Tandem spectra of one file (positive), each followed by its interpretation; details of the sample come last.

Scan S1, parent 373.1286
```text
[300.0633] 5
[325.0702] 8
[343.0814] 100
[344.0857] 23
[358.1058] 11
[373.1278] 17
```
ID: [M+H]+ of C20H20O7; a weak lead is Tangeritin, COc1ccc(-c2cc(=O)c3c(OC)c(OC)c(OC)c(OC)c3o2)cc1 or something close to it. Likely class: Flavonoids. It comes off at 10.7 min.
Fragment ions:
373.1278 precursor
343.0814 C18H15O7+
325.0702 C18H13O6+
Possible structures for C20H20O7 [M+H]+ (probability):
Tangeritin, COc1ccc(-c2cc(=O)c3c(OC)c(OC)c(OC)c(OC)c3o2)cc1, p=0.34
3,4',5,6,7-Pentamethoxyflavone, COc1ccc(-c2oc3cc(OC)c(OC)c(OC)c3c(=O)c2OC)cc1, p=0.07
Auranetin, COc1ccc(-c2oc3c(OC)c(OC)c(OC)cc3c(=O)c2OC)cc1, p=0.07
none of these, p=0.52

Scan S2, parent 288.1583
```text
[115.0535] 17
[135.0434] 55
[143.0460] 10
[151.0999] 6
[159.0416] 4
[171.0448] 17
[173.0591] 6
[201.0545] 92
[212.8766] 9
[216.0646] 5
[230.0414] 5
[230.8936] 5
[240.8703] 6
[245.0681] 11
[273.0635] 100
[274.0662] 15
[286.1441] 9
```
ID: The ion is C17H22NO3+. Likely class: Benzodioxoles. It comes off at 10.6 min.
Fragment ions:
216.0646 C12H10NO3+
201.0545 C12H9O3+
173.0591 C11H9O2+
135.0434 C8H7O2+
115.0535 C9H7+

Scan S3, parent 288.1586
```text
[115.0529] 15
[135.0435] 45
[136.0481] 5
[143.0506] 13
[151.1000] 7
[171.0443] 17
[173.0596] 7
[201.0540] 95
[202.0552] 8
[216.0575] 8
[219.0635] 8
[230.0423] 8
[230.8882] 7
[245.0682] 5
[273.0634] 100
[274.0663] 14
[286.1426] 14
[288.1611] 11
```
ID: The ion is C17H22NO3+. Likely class: Benzodioxoles. It comes off at 10.7 min.
Fragment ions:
288.1611 precursor
201.0540 C12H9O3+
173.0596 C11H9O2+
171.0443 C11H7O2+
135.0435 C8H7O2+

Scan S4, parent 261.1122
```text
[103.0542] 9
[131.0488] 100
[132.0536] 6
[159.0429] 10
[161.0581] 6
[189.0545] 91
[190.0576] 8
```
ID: [M+H]+ of C15H16O4; a weak lead is Isomeranzin, COc1ccc2ccc(=O)oc2c1CC(=O)C(C)C or something close to it. Likely class: Coumarins and derivatives. It comes off at 10.6 min.
Fragment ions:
189.0545 C11H9O3+
159.0429 C10H7O2+
131.0488 C9H7O+
103.0542 C8H7+
Possible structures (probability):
Meranzin, COc1ccc2ccc(=O)oc2c1CC(O)C(C)(C)O as [M+H-H2O]+, p=0.13
Isomeranzin, COc1ccc2ccc(=O)oc2c1CC(=O)C(C)C as [M+H]+, p=0.09
Meranzin, COc1ccc2ccc(=O)oc2c1CC1OC1(C)C as [M+H]+, p=0.08
none of these, p=0.70

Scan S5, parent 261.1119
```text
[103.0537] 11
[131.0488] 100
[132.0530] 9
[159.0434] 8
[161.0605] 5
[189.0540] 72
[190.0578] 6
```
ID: [M+H]+ of C15H16O4; a weak lead is Isomeranzin, COc1ccc2ccc(=O)oc2c1CC(=O)C(C)C or something close to it. Likely class: Coumarins and derivatives. It comes off at 13.4 min.
Fragment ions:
189.0540 C11H9O3+
161.0605 C10H9O2+
159.0434 C10H7O2+
131.0488 C9H7O+
103.0537 C8H7+
Possible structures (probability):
Meranzin, COc1ccc2ccc(=O)oc2c1CC(O)C(C)(C)O as [M+H-H2O]+, p=0.13
Isomeranzin, COc1ccc2ccc(=O)oc2c1CC(=O)C(C)C as [M+H]+, p=0.09
Meranzin, COc1ccc2ccc(=O)oc2c1CC1OC1(C)C as [M+H]+, p=0.08
none of these, p=0.70

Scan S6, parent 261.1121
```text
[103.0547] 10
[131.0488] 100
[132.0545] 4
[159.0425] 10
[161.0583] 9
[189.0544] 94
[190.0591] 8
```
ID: [M+H]+ of C15H16O4; a weak lead is Isomeranzin, COc1ccc2ccc(=O)oc2c1CC(=O)C(C)C or something close to it. Likely class: Coumarins and derivatives. It comes off at 13.2 min.
Fragment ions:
189.0544 C11H9O3+
131.0488 C9H7O+
103.0547 C8H7+
Possible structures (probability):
Meranzin, COc1ccc2ccc(=O)oc2c1CC(O)C(C)(C)O as [M+H-H2O]+, p=0.13
Isomeranzin, COc1ccc2ccc(=O)oc2c1CC(=O)C(C)C as [M+H]+, p=0.09
Meranzin, COc1ccc2ccc(=O)oc2c1CC1OC1(C)C as [M+H]+, p=0.08
none of these, p=0.70

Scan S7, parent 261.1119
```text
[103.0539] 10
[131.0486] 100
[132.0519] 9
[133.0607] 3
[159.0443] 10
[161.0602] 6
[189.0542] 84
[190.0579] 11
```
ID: [M+H]+ of C15H16O4; a weak lead is Isomeranzin, COc1ccc2ccc(=O)oc2c1CC(=O)C(C)C or something close to it. Likely class: Coumarins and derivatives. It comes off at 14.0 min.
Fragment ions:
189.0542 C11H9O3+
161.0602 C10H9O2+
159.0443 C10H7O2+
131.0486 C9H7O+
103.0539 C8H7+
Possible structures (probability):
Meranzin, COc1ccc2ccc(=O)oc2c1CC(O)C(C)(C)O as [M+H-H2O]+, p=0.13
Isomeranzin, COc1ccc2ccc(=O)oc2c1CC(=O)C(C)C as [M+H]+, p=0.09
Meranzin, COc1ccc2ccc(=O)oc2c1CC1OC1(C)C as [M+H]+, p=0.08
none of these, p=0.70

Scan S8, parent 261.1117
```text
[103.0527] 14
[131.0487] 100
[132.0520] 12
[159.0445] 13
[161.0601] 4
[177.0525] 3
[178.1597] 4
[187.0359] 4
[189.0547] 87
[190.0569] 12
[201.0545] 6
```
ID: [M+H]+ of C15H16O4; a weak lead is Isomeranzin, COc1ccc2ccc(=O)oc2c1CC(=O)C(C)C or something close to it. It comes off at 12.1 min.
Fragment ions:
201.0545 C12H9O3+
189.0547 C11H9O3+
161.0601 C10H9O2+
159.0445 C10H7O2+
131.0487 C9H7O+
Possible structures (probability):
Meranzin, COc1ccc2ccc(=O)oc2c1CC(O)C(C)(C)O as [M+H-H2O]+, p=0.13
Isomeranzin, COc1ccc2ccc(=O)oc2c1CC(=O)C(C)C as [M+H]+, p=0.09
Meranzin, COc1ccc2ccc(=O)oc2c1CC1OC1(C)C as [M+H]+, p=0.08
none of these, p=0.70

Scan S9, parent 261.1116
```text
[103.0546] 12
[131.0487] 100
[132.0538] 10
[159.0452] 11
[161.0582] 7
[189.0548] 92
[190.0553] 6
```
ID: [M+H]+ of C15H16O4; a weak lead is Isomeranzin, COc1ccc2ccc(=O)oc2c1CC(=O)C(C)C or something close to it. Likely class: Coumarins and derivatives. It comes off at 11.6 min.
Fragment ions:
189.0548 C11H9O3+
131.0487 C9H7O+
103.0546 C8H7+
Possible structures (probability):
Meranzin, COc1ccc2ccc(=O)oc2c1CC(O)C(C)(C)O as [M+H-H2O]+, p=0.13
Isomeranzin, COc1ccc2ccc(=O)oc2c1CC(=O)C(C)C as [M+H]+, p=0.09
Meranzin, COc1ccc2ccc(=O)oc2c1CC1OC1(C)C as [M+H]+, p=0.08
none of these, p=0.70

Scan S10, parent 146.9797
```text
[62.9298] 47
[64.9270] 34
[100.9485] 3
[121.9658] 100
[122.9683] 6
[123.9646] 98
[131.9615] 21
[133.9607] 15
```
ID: Reads as inorganic or metal-containing ion. It comes off at 13.1 min.

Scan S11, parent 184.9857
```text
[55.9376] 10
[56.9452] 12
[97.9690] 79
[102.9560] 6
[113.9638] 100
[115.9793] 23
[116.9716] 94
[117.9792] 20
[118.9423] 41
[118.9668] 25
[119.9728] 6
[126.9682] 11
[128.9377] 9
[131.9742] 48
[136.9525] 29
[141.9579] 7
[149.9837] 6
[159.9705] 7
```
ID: Reads as inorganic or metal-containing ion. It comes off at 13.3 min.

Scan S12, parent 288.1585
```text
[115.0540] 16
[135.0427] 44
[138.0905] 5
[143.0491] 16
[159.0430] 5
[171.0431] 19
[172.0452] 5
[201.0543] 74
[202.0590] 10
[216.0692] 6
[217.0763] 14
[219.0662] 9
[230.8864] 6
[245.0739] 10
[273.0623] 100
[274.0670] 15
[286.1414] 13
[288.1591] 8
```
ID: The ion is C17H22NO3+. It comes off at 10.7 min.

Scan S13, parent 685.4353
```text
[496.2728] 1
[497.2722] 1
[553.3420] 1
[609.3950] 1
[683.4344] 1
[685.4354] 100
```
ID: Best ion formula, uncertain: C42H63NaO4P+. Another ion of the same compound would help confirm this. It comes off at 11.8 min.

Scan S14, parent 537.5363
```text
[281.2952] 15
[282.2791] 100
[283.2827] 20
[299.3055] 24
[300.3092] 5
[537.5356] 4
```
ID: [M+H]+ of C34H68N2O2; a weak lead is N-[2-(hexadecanoylamino)ethyl]hexadecanamide, CCCCCCCCCCCCCCCC(=O)NCCNC(=O)CCCCCCCCCCCCCCC or something close to it. It comes off at 12.0 min.
Fragment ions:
537.5356 precursor
299.3055 C18H39N2O+
282.2791 C18H36NO+
281.2952 C18H37N2+
Possible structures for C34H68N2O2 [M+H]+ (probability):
N-[2-(hexadecanoylamino)ethyl]hexadecanamide, CCCCCCCCCCCCCCCC(=O)NCCNC(=O)CCCCCCCCCCCCCCC, p=0.68
none of these, p=0.32

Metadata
Source given for the study: food metagenome
Acquired on: maXis
Study design: Global FoodOmics survey of fruit and vegetable metabolomes from many different foods, extracted with ethanol and profiled by untargeted LC-MS/MS. Each food item is a separate sample, with blanks and a standard mix as controls.
Sample metadata: extract: ethanol; method: dilution 1x
Study: GFOP - Food - Plate16 fruit/veg
